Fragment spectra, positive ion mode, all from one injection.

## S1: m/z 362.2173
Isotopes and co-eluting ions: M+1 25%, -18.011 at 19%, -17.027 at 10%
strong (>30%): 97.0646 [C6H9O+] 99.0442 [C5H7O2+] 104.8933 113.0596 [C6H9O2+] 132.1335 247.0553
Interpretation: Ion formula C17H32NO7+; adduct and structure open. This scan alone may not settle the call. (p = 0.91). Elutes at 6.8 min. Collision energy 30.
Candidates for C17H28O7 [M+NH4]+, with the chance of each: [6-oxo-6-(2-prop-2-enoyloxyethoxy)hexyl] 6-hydroxyhexanoate, C=CC(=O)OCCOC(=O)CCCCCOC(=O)CCCCCO (0.21) | something else (0.79)

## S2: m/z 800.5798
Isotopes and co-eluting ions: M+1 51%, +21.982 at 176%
strong (>30%): 184.0731 [C5H15NO4P+]
medium (5-30%): 219.1750
weak (<5%): 86.0965
Interpretation: Probably PC 36:3;O, C44H82NO9P, as [M+H]+. (p = 0.87). Elutes at 6.9 min. Collision energy 30.

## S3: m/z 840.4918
strong (>30%): 184.0732
medium (5-30%): 162.9556 [C2H5KO4P+] 185.0773 781.4207 [C43H67KO8P+ (loss of C3H9N)]
weak (<5%): 99.8654 146.8491 190.9096 218.1623
Interpretation: Tentative composition C46H76KNO8P+. Another ion of the same compound would help confirm this. (p = 0.73) The spectrum may be mixed. Elutes at 6.8 min. Collision energy 30.

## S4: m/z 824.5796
strong (>30%): 146.9816 641.4537 [C36H66O7P+]
medium (5-30%): 184.0731 [C5H15NO4P+] 619.4728 642.4569 765.4460
weak (<5%): 185.0768 335.2579 [C21H35O3+] 463.2208 766.4482
Interpretation: Probably PC 38:5;O, C46H82NO9P, as [M+H]+. This scan alone may not settle the call. (p = 0.77) The spectrum may be mixed. Elutes at 6.8 min. Collision energy 30.

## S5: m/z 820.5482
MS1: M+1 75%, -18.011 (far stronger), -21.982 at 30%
strong (>30%): 184.0732 [C5H15NO4P+]
weak (<5%): 86.0966 [C5H12N+] 820.5572
Interpretation: Probably PC 38:7;O, C46H78NO9P, as [M+H]+. (p = 0.89). Elutes at 6.8 min. Collision energy 30.

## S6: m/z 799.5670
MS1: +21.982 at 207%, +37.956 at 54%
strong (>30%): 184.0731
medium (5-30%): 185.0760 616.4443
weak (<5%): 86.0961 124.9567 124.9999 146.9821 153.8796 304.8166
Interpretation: Probably PC 36:4;O, C44H80NO9P, as [M+H]+. The selected precursor is its M+1 isotope peak. (p = 0.88). Elutes at 6.7 min. Collision energy 30.

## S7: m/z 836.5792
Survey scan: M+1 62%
strong (>30%): 184.0732 [C5H15NO4P+]
medium (5-30%): 146.9814 653.4540 [C37H66O7P+] 665.4513 [C38H66O7P+]
weak (<5%): 124.9998 185.0761 359.7711 641.4621 675.4337 836.5742 [precursor]
Interpretation: Tentative composition C47H83NO9P+. Elutes at 6.7 min. Collision energy 30.

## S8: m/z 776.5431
strong (>30%): 184.0731 [C5H15NO4P+]
weak (<5%): 86.0962
Interpretation: Tentatively the lipid PS 35:1 (C41H78NO10P, [M+H]+). (p = 0.68) The spectrum may be mixed. Elutes at 6.8 min. Collision energy 30.

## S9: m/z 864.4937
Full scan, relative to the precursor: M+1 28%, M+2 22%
strong (>30%): 162.9566 184.0730 805.4208 [C45H67KO8P+ (loss of C3H9N)]
medium (5-30%): 99.9205 304.3060 726.3363
Interpretation: Probably PC 40:10, C48H76NO8P, as [M+K]+. Another ion of the same compound would help confirm this. (p = 0.84). Elutes at 6.8 min. Collision energy 30.

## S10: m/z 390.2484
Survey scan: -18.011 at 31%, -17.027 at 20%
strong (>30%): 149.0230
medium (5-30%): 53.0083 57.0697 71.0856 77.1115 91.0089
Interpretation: Low-mass fragments fit 71.0856 C5H11+, 57.0697 C4H9+. Formula: undetermined. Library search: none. Elutes at 6.9 min. Collision energy 30.

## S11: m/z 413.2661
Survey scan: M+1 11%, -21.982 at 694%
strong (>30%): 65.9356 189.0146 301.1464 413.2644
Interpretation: Ion formula C24H38NaO4+; adduct and structure open. This scan alone may not settle the call. Elutes at 6.7 min. Collision energy 30.

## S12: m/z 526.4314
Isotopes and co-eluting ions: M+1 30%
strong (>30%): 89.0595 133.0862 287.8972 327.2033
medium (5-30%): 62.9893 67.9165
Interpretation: Ion C27H60NO8+, likely [M+NH4]+ of C27H56O8; structure open. This scan alone may not settle the call. (p = 0.83). Elutes at 6.9 min. Collision energy 30.
Candidates for C27H56O8 [M+NH4]+, with the chance of each: CCCCCCCCCCCCCOCCOCCOCCOCCOCCOCCOCCO (0.21) | CCCCCCCCCCCC(C)OCCOCCOCCOCCOCCOCCOCCO (in silico) (0.05) | something else (0.74)

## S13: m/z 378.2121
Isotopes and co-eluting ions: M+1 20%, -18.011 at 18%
strong (>30%): 57.0335 [C3H5O+] 97.0646 [C6H9O+] 99.0440 [C5H7O2+] 140.0236
Interpretation: Ion C17H32NO8+, likely [M+NH4]+ of C17H28O8; structure open. This scan alone may not settle the call. (p = 0.86). Elutes at 6.8 min. Collision energy 30.
Candidates for C17H28O8 [M+NH4]+, with the chance of each: C(OCC(COCC1CO1)(COCC1CO1)COCC1CO1)C1CO1 (0.34) | CCC(=O)OCC(COC(=O)CC)(COC(=O)CC)COC(=O)CC (0.05) | something else (0.61)

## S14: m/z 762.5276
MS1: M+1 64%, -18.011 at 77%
strong (>30%): 184.0733 [C5H15NO4P+]
medium (5-30%): 95.0853 [C7H11+] 170.0573 [C4H13NO4P+] 587.5080
Interpretation: Ion C40H77NO10P+, likely [M+H]+ of C40H76NO10P; structure open. Class: Glycerophospholipids. This scan alone may not settle the call. (p = 0.86). Elutes at 6.9 min. Collision energy 30.

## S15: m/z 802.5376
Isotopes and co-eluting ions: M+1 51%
strong (>30%): 184.0733 [C5H15NO4P+]
weak (<5%): 86.0962
Interpretation: Ion C46H77NO8P+, likely [M+H]+ of C46H76NO8P; structure open. Class: Glycerophospholipids. (p = 0.85). Elutes at 6.9 min. Collision energy 30.

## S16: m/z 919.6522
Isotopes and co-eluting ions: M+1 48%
strong (>30%): 184.0732 [C5H15NO4P+]
medium (5-30%): 300.0139 301.0143 500.3138 524.3145 802.5349 [C46H77NO8P+]
weak (<5%): 98.8744 116.8868 345.8678 483.4465
Interpretation: Tentatively the lipid PC 44:8;O (C52H88NO9P, [M+NH4]+). (p = 0.63). Elutes at 6.9 min. Collision energy 30.

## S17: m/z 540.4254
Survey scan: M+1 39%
strong (>30%): 89.0597 340.3210 [C21H42NO2+] 540.4261 [precursor]
medium (5-30%): 94.1205 102.0910 [C5H12NO+] 123.1172 [C9H15+] 133.0859 173.8860 283.2654 327.2048
Interpretation: Ion C31H58NO6+, likely [M+H]+ of C31H57NO6; structure open. (p = 0.89). Elutes at 6.8 min. Collision energy 30.
Candidates for C31H57NO6 [M+H]+, with the chance of each: CCCCCCCCCCCCCCCC(=O)OCCN1C(C)(C)CC(OC(=O)CCC(=O)O)CC1(C)C (in silico) (0.23) | something else (0.77)

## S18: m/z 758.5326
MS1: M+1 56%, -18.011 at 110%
strong (>30%): 79.9908 116.8935 184.0740 [C5H15NO4P+] 293.2110 [C18H29O3+] 367.2501 [C24H33NO2+•] 372.2256 415.2093 [C17H36O9P+] 520.8101 543.9269 617.5126 [C39H69O5+]
Interpretation: Tentative composition C41H77NO9P+. (p = 0.53). Elutes at 6.9 min. Collision energy 30.

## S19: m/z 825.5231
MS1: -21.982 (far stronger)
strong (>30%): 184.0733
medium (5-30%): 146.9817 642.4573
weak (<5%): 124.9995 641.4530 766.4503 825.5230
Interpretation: Tentative composition C46H76NNaO8P+. Class: Glycerophospholipids. The selected precursor is its M+1 isotope peak. (p = 0.81). Elutes at 6.8 min. Collision energy 30.

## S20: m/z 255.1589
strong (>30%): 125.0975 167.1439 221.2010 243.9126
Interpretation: Tentative composition C14H23O4+. This scan alone may not settle the call. Some main peaks are unassigned, so the spectrum may be mixed. The spectrum may be mixed. Elutes at 6.8 min. Collision energy 30.

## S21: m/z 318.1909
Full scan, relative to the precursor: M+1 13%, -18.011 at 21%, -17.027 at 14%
strong (>30%): 85.0656 [C5H9O+] 97.0644 [C6H9O+] 99.0436 [C5H7O2+] 101.0598 [C5H9O2+] 113.0591 [C6H9O2+] 115.0753 [C6H11O2+] 123.0812
Interpretation: Tentative composition C15H28NO6+. (p = 0.87). Elutes at 6.8 min. Collision energy 30.

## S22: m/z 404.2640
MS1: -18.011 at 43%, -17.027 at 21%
strong (>30%): 88.1121 [C5H14N+] 115.0751 [C6H11O2+] 171.9240 290.1671
Interpretation: Tentative composition C20H38NO7+. This scan alone may not settle the call. (p = 0.89). Elutes at 6.8 min. Collision energy 30.

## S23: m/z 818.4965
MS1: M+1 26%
strong (>30%): 184.0732 [C5H15NO4P+]
medium (5-30%): 86.0963 [C5H12N+] 185.0757 295.2537
weak (<5%): 491.7161
Interpretation: Tentatively the lipid PS 39:8 (C45H72NO10P, [M+H]+). This scan alone may not settle the call. (p = 0.67). Elutes at 6.7 min. Collision energy 30.

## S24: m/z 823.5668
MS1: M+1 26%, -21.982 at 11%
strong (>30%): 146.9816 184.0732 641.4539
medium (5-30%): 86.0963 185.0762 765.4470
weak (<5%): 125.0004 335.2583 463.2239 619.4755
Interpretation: Probably PC 38:6;O, C46H80NO9P, as [M+H]+. The selected precursor is its M+1 isotope peak. (p = 0.82). Elutes at 6.8 min. Collision energy 30.

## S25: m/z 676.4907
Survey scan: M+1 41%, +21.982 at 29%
strong (>30%): 184.0730 [C5H15NO4P+]
medium (5-30%): 185.0764 400.0082 639.9279
Interpretation: Ion C36H71NO8P+, likely [M+H]+ of C36H70NO8P; structure open. Class: Glycerophospholipids. (p = 0.89). Elutes at 6.8 min. Collision energy 30.

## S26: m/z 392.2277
strong (>30%): 149.0231 [C8H5O3+] 150.0265
medium (5-30%): 57.0698 [C4H9+] 71.0854 [C5H11+] 88.1113 99.0442 [C5H7O2+] 101.0596 [C5H9O2+] 113.0595 [C6H9O2+] 167.0343 [C8H7O4+] 168.0372
Interpretation: Tentative composition C18H34NO8+. This spectrum alone may not be enough to confirm it. (p = 0.73) The spectrum may be mixed. Elutes at 6.8 min. Collision energy 30.

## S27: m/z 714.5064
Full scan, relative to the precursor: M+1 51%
strong (>30%): 184.0733 [C5H15NO4P+]
weak (<5%): 86.0962
Interpretation: Ion C39H73NO8P+, likely [M+H]+ of C39H72NO8P; structure open. Class: Glycerophospholipids. (p = 0.88). Elutes at 6.8 min. Collision energy 30.

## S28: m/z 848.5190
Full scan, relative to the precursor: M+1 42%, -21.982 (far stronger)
strong (>30%): 146.9817 [C2H5NaO4P+] 665.4538
medium (5-30%): 184.0733 643.4724 [C43H63O4+] 666.4576 789.4467 [C45H67NaO8P+ (loss of C3H9N)] 848.5191 [precursor]
weak (<5%): 359.2583 487.2229 [C27H36O6P+] 524.3165
Interpretation: Probably PC 40:10, C48H76NO8P, as [M+Na]+. (p = 0.74). Elutes at 6.8 min. Collision energy 30.

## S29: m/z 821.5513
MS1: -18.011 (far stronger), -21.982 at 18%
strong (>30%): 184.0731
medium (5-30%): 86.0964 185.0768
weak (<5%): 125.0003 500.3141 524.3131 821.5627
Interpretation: Tentatively the lipid PC 38:7;O (C46H78NO9P, [M+H]+). The selected precursor is its M+1 isotope peak. (p = 0.67). Elutes at 6.8 min. Collision energy 30.

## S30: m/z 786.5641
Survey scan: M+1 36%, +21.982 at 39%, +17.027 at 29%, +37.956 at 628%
strong (>30%): 184.0732 [C5H15NO4P+]
medium (5-30%): 603.4407
weak (<5%): 86.0966 [C5H12N+] 146.9821 786.5624 [precursor]
Interpretation: Tentative composition C43H81NO9P+. Elutes at 6.8 min. Collision energy 30.

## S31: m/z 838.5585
strong (>30%): 184.0731 [C5H15NO4P+]
medium (5-30%): 184.0526 655.4633
weak (<5%): 146.9818 280.8309 381.0078
Interpretation: Tentative composition C46H81NO10P+. (p = 0.66) The spectrum may be mixed. Elutes at 6.8 min. Collision energy 30.

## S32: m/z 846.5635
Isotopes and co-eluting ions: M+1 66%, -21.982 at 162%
strong (>30%): 184.0733 [C5H15NO4P+]
medium (5-30%): 663.4973 [C43H67O5+]
weak (<5%): 129.0733 222.0269 226.1871 453.3131
Interpretation: Ion C48H81NO9P+, likely [M+H]+ of C48H80NO9P; structure open. (p = 0.75). Elutes at 6.8 min. Collision energy 30.

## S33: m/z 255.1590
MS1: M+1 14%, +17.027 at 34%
strong (>30%): 89.9150 95.0854 [C7H11+] 109.1002 [C8H13+] 111.0445 [C6H7O2+] 176.9238 219.1766
Interpretation: Tentative composition C14H23O4+. (p = 0.59). Elutes at 6.9 min. Collision energy 30.

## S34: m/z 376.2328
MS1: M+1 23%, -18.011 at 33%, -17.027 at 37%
strong (>30%): 81.0251 88.1120 [C5H14N+] 113.0596 [C6H9O2+] 250.0094
Interpretation: Tentative composition C18H34NO7+. This scan alone may not settle the call. (p = 0.86). Elutes at 6.8 min. Collision energy 30.

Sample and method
Species: Caenorhabditis elegans
Acquired on: Thermo Orbitrap ID-X Tribrid
Sample metadata: genotype: wild type; time: day 1 adult; medium: NGM plates with OP50, 51 mM NaCl; method: positive mode lipidomics, C18; material: whole worms (day 1 adults); chromatography: Reversed phase; Thermo Accucore Vanquish C18+ UHPLC (100 x 2.1mm, 1.5um)
Title: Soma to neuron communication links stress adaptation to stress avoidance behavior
